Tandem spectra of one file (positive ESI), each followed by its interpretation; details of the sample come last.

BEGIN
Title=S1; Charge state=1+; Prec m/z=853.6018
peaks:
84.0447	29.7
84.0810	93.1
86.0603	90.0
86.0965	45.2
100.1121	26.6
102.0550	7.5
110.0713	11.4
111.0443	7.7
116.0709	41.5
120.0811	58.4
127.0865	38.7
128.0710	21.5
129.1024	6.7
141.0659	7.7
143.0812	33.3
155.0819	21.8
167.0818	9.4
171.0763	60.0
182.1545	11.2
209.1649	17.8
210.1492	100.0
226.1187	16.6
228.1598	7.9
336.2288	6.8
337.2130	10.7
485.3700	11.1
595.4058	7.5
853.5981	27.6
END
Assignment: Fragments with one fitting formula: 171.0763 C7H11N2O3+, 167.0818 C8H11N2O2+, 155.0819 C7H11N2O2+, 143.0812 C6H11N2O2+, 141.0659 C6H9N2O2+, 129.1024 C6H13N2O+, 128.0710 C6H10NO2+, 127.0865 C6H11N2O+, 120.0811 C8H10N+, 116.0709 C5H10NO2+, 111.0443 C6H7O2+, 110.0713 C5H8N3+, 102.0550 C4H8NO2+, 100.1121 C6H14N+, 86.0965 C5H12N+, 86.0603 C4H8NO+, 84.0810 C5H10N+, 84.0447 C4H6NO+. Often a marker: 120.0811 (phenylalanine immonium), 86.0965 (leucine or isoleucine immonium), 84.0810 (lysine or pipecolate immonium); isomers are possible. No confident formula. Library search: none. Eluted at 6.9 min.

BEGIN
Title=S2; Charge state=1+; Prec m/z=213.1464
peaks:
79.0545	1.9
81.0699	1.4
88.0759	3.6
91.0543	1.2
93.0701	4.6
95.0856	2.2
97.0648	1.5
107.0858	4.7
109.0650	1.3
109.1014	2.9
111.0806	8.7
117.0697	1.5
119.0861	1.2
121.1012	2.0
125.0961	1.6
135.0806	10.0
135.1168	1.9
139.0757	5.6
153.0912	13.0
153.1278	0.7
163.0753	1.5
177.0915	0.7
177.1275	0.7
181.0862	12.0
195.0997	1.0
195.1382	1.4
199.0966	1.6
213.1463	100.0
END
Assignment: Fragments with one fitting formula: 139.0757 C8H11O2+. No confident formula. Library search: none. Eluted at 6.9 min.

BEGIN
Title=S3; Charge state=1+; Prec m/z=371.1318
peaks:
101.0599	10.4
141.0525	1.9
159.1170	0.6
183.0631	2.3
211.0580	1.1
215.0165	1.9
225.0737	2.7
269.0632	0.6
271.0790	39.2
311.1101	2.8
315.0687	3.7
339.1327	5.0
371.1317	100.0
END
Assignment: Fragments with one fitting formula: 101.0599 C5H9O2+. No confident formula. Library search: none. Eluted at 6.9 min.

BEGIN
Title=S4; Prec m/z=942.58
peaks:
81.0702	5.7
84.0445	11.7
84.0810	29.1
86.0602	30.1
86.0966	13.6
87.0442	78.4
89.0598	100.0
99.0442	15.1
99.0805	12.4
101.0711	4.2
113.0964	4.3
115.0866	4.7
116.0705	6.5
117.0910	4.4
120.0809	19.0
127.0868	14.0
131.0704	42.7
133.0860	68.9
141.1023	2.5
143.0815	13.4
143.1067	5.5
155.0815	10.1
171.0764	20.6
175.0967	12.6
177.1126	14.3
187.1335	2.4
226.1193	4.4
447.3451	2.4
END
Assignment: Fragments with one fitting formula: 171.0764 C7H11N2O3+, 155.0815 C7H11N2O2+, 143.1067 C8H15O2+, 143.0815 C6H11N2O2+, 133.0860 C6H13O3+, 131.0704 C6H11O3+, 127.0868 C6H11N2O+, 120.0809 C8H10N+, 116.0705 C5H10NO2+, 99.0805 C6H11O+, 99.0442 C5H7O2+, 89.0598 C4H9O2+, 87.0442 C4H7O2+, 86.0966 C5H12N+, 86.0602 C4H8NO+, 84.0810 C5H10N+, 84.0445 C4H6NO+, 81.0702 C6H9+. Often a marker: 133.0860 (polyethylene glycol unit), 120.0809 (phenylalanine immonium), 89.0598 (polyethylene glycol unit); isomers are possible. No confident formula. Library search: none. Eluted at 6.9 min.

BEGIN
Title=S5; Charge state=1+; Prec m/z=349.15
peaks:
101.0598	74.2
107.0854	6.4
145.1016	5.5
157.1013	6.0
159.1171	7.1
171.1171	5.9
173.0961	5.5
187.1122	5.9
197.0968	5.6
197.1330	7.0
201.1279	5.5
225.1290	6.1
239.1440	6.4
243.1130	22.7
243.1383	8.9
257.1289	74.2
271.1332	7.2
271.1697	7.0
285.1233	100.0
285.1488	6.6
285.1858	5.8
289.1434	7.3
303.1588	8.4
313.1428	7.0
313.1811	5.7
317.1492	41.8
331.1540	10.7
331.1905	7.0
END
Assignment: Fragments with one fitting formula: 145.1016 C11H13+, 107.0854 C8H11+, 101.0598 C5H9O2+. No confident formula. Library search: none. Eluted at 6.9 min.

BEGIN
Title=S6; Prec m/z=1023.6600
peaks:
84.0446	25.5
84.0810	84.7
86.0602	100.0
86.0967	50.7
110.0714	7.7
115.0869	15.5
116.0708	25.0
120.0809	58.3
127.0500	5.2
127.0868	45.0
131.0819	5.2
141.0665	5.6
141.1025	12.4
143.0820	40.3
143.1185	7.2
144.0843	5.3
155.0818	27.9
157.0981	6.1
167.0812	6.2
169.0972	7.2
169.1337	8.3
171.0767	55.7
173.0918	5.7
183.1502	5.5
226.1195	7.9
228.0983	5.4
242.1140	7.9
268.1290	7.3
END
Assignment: Fragments with one fitting formula: 173.0918 C7H13N2O3+, 171.0767 C7H11N2O3+, 169.1337 C9H17N2O+, 169.0972 C8H13N2O2+, 155.0818 C7H11N2O2+, 143.1185 C7H15N2O+, 143.0820 C6H11N2O2+, 141.1025 C7H13N2O+, 141.0665 C6H9N2O2+, 131.0819 C5H11N2O2+, 127.0868 C6H11N2O+, 127.0500 C5H7N2O2+, 120.0809 C8H10N+, 116.0708 C5H10NO2+, 115.0869 C5H11N2O+, 110.0714 C5H8N3+, 86.0967 C5H12N+, 86.0602 C4H8NO+, 84.0810 C5H10N+, 84.0446 C4H6NO+. Often a marker: 120.0809 (phenylalanine immonium), 86.0967 (leucine or isoleucine immonium), 84.0810 (lysine or pipecolate immonium); isomers are possible. No confident formula. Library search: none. Eluted at 7.0 min.

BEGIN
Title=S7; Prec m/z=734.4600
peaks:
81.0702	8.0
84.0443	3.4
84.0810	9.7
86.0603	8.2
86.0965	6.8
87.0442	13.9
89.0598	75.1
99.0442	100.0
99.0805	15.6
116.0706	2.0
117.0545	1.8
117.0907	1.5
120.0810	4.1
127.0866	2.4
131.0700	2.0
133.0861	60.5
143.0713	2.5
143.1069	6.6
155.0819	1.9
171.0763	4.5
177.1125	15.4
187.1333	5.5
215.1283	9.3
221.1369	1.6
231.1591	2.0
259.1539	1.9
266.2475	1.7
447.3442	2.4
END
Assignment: Fragments with one fitting formula: 143.1069 C8H15O2+, 133.0861 C6H13O3+, 99.0805 C6H11O+, 99.0442 C5H7O2+, 89.0598 C4H9O2+, 87.0442 C4H7O2+, 86.0965 C5H12N+, 86.0603 C4H8NO+, 84.0810 C5H10N+, 81.0702 C6H9+. Often a marker: 133.0861 (polyethylene glycol unit), 89.0598 (polyethylene glycol unit); isomers are possible. No confident formula. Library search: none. Eluted at 7.0 min.

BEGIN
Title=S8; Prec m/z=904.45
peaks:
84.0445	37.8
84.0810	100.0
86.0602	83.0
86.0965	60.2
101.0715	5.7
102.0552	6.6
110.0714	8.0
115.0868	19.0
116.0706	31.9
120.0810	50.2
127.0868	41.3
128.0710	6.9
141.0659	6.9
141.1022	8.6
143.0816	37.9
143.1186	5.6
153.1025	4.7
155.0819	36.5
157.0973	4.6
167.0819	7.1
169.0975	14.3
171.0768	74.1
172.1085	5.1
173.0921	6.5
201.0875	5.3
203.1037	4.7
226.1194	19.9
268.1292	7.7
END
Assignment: Fragments with one fitting formula: 173.0921 C7H13N2O3+, 172.1085 C7H14N3O2+, 171.0768 C7H11N2O3+, 169.0975 C8H13N2O2+, 167.0819 C8H11N2O2+, 155.0819 C7H11N2O2+, 143.1186 C7H15N2O+, 143.0816 C6H11N2O2+, 141.1022 C7H13N2O+, 141.0659 C6H9N2O2+, 128.0710 C6H10NO2+, 127.0868 C6H11N2O+, 120.0810 C8H10N+, 116.0706 C5H10NO2+, 115.0868 C5H11N2O+, 110.0714 C5H8N3+, 102.0552 C4H8NO2+, 101.0715 C4H9N2O+, 86.0965 C5H12N+, 86.0602 C4H8NO+, 84.0810 C5H10N+, 84.0445 C4H6NO+. Often a marker: 120.0810 (phenylalanine immonium), 86.0965 (leucine or isoleucine immonium), 84.0810 (lysine or pipecolate immonium); isomers are possible. No confident formula. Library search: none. Eluted at 7.0 min.

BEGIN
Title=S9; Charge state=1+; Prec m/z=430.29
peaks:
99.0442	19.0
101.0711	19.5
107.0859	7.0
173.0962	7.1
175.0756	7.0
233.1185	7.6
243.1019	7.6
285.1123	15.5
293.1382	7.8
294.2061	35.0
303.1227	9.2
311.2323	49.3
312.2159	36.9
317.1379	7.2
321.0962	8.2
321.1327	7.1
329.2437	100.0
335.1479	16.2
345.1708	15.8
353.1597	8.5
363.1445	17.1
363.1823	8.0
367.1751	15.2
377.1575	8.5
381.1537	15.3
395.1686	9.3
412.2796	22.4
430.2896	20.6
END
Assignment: Fragments with one fitting formula: 107.0859 C8H11+, 101.0711 C4H9N2O+, 99.0442 C5H7O2+. No confident formula. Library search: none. Eluted at 7.0 min.

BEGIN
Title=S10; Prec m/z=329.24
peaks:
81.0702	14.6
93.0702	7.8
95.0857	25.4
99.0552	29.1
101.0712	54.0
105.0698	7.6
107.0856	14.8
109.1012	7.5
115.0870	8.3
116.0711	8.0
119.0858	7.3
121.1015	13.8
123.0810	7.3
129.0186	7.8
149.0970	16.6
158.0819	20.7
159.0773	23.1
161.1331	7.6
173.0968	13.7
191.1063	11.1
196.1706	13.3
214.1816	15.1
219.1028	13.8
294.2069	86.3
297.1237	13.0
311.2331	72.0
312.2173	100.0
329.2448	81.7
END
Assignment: Fragments with one fitting formula: 129.0186 C5H5O4+, 123.0810 C8H11O+, 121.1015 C9H13+, 119.0858 C9H11+, 116.0711 C5H10NO2+, 115.0870 C5H11N2O+, 109.1012 C8H13+, 107.0856 C8H11+, 105.0698 C8H9+, 101.0712 C4H9N2O+, 99.0552 C4H7N2O+, 95.0857 C7H11+, 93.0702 C7H9+, 81.0702 C6H9+. No confident formula. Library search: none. Eluted at 7.0 min.

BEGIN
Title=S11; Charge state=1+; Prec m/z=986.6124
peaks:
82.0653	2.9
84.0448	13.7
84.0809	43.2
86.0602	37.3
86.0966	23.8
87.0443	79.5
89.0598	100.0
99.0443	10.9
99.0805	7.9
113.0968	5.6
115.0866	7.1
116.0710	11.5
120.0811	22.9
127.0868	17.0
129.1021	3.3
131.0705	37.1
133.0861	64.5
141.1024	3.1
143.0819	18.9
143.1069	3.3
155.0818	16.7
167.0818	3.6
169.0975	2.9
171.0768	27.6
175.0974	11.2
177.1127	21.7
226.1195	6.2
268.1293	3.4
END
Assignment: Fragments with one fitting formula: 171.0768 C7H11N2O3+, 155.0818 C7H11N2O2+, 143.0819 C6H11N2O2+, 133.0861 C6H13O3+, 131.0705 C6H11O3+, 127.0868 C6H11N2O+, 120.0811 C8H10N+, 116.0710 C5H10NO2+, 115.0866 C5H11N2O+, 113.0968 C7H13O+, 99.0805 C6H11O+, 99.0443 C5H7O2+, 89.0598 C4H9O2+, 87.0443 C4H7O2+, 86.0966 C5H12N+, 86.0602 C4H8NO+, 84.0809 C5H10N+, 84.0448 C4H6NO+. Often a marker: 133.0861 (polyethylene glycol unit), 120.0811 (phenylalanine immonium), 89.0598 (polyethylene glycol unit); isomers are possible. No confident formula. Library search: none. Eluted at 7.0 min.

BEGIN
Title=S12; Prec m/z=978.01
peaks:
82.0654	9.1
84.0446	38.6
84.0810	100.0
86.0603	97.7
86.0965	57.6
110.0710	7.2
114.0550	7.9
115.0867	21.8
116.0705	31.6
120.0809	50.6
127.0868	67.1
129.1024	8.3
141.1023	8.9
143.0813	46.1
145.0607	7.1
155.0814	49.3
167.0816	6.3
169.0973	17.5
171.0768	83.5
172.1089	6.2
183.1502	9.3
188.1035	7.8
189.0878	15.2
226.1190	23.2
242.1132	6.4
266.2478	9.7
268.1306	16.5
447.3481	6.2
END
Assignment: Fragments with one fitting formula: 171.0768 C7H11N2O3+, 169.0973 C8H13N2O2+, 167.0816 C8H11N2O2+, 155.0814 C7H11N2O2+, 145.0607 C5H9N2O3+, 143.0813 C6H11N2O2+, 141.1023 C7H13N2O+, 129.1024 C6H13N2O+, 127.0868 C6H11N2O+, 120.0809 C8H10N+, 116.0705 C5H10NO2+, 115.0867 C5H11N2O+, 114.0550 C5H8NO2+, 110.0710 C5H8N3+, 86.0965 C5H12N+, 86.0603 C4H8NO+, 84.0810 C5H10N+, 84.0446 C4H6NO+, 82.0654 C5H8N+. Often a marker: 120.0809 (phenylalanine immonium), 86.0965 (leucine or isoleucine immonium), 84.0810 (lysine or pipecolate immonium); isomers are possible. No confident formula. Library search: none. Eluted at 7.1 min.

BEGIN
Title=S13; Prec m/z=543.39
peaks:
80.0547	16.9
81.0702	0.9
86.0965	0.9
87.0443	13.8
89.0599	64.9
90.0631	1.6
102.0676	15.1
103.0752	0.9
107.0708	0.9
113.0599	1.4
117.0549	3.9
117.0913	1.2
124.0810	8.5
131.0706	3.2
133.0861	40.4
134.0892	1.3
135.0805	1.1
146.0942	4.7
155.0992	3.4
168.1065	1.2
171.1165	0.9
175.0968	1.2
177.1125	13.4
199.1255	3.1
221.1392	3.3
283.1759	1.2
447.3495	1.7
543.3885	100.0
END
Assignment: Fragments with one fitting formula: 133.0861 C6H13O3+, 117.0549 C5H9O3+, 89.0599 C4H9O2+, 87.0443 C4H7O2+. Often a marker: 133.0861 (polyethylene glycol unit), 89.0599 (polyethylene glycol unit); isomers are possible. No confident formula. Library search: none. Eluted at 7.1 min.

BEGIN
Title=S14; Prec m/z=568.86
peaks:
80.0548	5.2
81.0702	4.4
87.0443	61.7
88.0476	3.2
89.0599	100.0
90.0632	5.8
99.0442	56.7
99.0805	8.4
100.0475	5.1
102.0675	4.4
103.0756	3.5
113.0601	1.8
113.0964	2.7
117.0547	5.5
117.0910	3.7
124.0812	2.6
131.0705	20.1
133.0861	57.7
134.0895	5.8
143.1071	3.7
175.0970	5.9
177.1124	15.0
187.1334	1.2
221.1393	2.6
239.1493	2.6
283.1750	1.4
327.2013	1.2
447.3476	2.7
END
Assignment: Fragments with one fitting formula: 133.0861 C6H13O3+, 131.0705 C6H11O3+, 117.0547 C5H9O3+, 99.0805 C6H11O+, 99.0442 C5H7O2+, 89.0599 C4H9O2+, 87.0443 C4H7O2+. Often a marker: 133.0861 (polyethylene glycol unit), 89.0599 (polyethylene glycol unit); isomers are possible. No confident formula. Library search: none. Eluted at 7.1 min.

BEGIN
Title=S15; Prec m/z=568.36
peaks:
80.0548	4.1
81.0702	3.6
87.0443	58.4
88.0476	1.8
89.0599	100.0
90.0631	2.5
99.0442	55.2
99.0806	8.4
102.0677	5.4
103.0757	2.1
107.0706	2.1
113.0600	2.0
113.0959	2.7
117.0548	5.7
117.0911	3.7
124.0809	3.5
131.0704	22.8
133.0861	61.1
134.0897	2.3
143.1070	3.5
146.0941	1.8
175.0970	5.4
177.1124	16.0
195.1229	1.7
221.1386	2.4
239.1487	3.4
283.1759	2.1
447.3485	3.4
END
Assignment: Fragments with one fitting formula: 133.0861 C6H13O3+, 131.0704 C6H11O3+, 117.0548 C5H9O3+, 99.0806 C6H11O+, 99.0442 C5H7O2+, 89.0599 C4H9O2+, 87.0443 C4H7O2+. Often a marker: 133.0861 (polyethylene glycol unit), 89.0599 (polyethylene glycol unit); isomers are possible. No confident formula. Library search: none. Eluted at 7.1 min.

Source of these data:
Source given for the study: environmental samples
Acquired on: Q Exactive
Study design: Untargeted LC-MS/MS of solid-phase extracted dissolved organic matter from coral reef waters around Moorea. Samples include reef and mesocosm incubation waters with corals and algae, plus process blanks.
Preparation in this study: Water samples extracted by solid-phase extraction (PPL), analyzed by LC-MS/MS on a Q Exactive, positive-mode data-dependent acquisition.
Sample: extract: solid-phase extraction (PPL); setting: coral reef, Moorea; material: reef seawater dissolved organic matter (PPL extract)
Project: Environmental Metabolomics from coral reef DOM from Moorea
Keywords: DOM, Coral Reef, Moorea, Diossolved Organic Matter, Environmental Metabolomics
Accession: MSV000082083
